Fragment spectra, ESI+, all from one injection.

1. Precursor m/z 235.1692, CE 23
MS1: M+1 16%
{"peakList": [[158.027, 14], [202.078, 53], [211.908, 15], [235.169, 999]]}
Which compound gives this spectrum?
Best ion formula, uncertain: C15H23O2+. A better scan would help confirm this. tR 904 s.

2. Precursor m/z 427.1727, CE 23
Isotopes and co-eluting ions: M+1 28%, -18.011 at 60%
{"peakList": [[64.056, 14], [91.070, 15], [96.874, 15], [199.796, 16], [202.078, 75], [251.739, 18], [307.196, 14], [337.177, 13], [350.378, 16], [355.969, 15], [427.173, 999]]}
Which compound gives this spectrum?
Best ion formula, uncertain: C22H28NaO7+. A better scan would help confirm this. tR 903 s.

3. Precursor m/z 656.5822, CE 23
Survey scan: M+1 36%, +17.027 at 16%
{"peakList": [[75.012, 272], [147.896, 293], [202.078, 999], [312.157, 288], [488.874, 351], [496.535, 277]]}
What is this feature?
Best ion formula, uncertain: C39H78NO6+. A better scan would help confirm this. tR 903 s.

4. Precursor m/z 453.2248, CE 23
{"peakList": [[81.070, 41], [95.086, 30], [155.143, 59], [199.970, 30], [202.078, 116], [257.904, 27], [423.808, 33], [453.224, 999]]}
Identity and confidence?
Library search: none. No confident formula. The spectrum may be mixed. tR 901 s.

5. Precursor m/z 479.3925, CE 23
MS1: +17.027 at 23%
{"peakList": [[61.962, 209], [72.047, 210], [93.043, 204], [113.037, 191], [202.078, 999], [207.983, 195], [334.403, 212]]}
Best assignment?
Best ion formula, uncertain: C29H52NO4+. What was isolated is the M+1 isotope of that ion. tR 902 s.

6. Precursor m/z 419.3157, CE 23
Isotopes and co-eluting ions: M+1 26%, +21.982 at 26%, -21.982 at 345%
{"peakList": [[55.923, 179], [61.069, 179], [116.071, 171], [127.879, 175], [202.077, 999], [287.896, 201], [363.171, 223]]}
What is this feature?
Best ion formula, uncertain: C26H43O4+. A better scan would help confirm this. tR 903 s.

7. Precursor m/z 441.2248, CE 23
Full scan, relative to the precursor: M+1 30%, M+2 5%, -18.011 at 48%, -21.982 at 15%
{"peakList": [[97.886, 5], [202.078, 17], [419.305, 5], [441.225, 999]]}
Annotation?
Best ion formula, uncertain: C24H34NaO6+. This ion alone may not settle the call. tR 904 s.
Peaks:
- m/z 441.225 C24H34NaO6+ precursor
- m/z 202.078 C16H10+•

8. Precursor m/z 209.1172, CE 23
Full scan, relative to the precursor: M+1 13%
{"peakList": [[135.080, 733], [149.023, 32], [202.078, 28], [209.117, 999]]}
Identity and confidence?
Ion C12H17O3+, likely [M+H]+ of C12H16O3; structure open. tR 904 s.
Peaks:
- m/z 209.117 C12H17O3+ precursor
- m/z 135.080 C9H11O+ loss of C3H6O2

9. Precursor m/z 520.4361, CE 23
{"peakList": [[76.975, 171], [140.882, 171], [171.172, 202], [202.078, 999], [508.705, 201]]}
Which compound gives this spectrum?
Best ion formula, uncertain: C32H58NO4+. The spectrum may be mixed. tR 902 s.

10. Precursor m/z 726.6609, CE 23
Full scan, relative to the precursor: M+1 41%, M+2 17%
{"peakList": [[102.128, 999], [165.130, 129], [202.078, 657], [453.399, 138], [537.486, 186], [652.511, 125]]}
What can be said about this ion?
The ion is C44H88NO6+. tR 904 s.

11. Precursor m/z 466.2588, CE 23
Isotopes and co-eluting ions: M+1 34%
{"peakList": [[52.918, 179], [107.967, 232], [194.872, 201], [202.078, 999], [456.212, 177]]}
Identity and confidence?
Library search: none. Candidate ion formulas, none certain: C28H36NO5+, score 0.12. tR 902 s.

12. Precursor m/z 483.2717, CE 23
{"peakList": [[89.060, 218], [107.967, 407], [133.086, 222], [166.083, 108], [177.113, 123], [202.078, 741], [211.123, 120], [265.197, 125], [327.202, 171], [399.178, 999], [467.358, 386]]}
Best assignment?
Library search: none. No confident formula. tR 905 s.

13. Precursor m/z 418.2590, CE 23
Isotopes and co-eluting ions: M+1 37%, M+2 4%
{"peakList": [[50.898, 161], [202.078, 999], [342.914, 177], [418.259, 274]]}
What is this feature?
Best ion formula, uncertain: C24H36NO5+. This ion alone may not settle the call. tR 905 s.
Peaks:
- m/z 418.259 C24H36NO5+ precursor
- m/z 202.078 C16H10+•

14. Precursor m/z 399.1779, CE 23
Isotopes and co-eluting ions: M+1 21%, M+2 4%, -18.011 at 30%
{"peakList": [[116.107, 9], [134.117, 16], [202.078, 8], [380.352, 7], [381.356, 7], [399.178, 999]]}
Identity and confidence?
Best ion formula, uncertain: C21H28NaO6+. This ion alone may not settle the call. tR 906 s.

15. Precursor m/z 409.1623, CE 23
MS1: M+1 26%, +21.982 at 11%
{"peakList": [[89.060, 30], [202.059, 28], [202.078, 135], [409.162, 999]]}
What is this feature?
Best ion formula, uncertain: C22H26NaO6+. This ion alone may not settle the call. tR 904 s.
Peaks:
- m/z 409.162 C22H26NaO6+ precursor
- m/z 202.078 C16H10+•

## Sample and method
Sample origin: Homo sapiens
Mass spectrometer: Thermo Orbitrap Exploris 240
Strain: HFF-hTERT fibroblasts
Material: cultured fibroblast cells
Time: 48 hours post infection
Treatment: HCMV infection (TB40/E-GFP)
Sample: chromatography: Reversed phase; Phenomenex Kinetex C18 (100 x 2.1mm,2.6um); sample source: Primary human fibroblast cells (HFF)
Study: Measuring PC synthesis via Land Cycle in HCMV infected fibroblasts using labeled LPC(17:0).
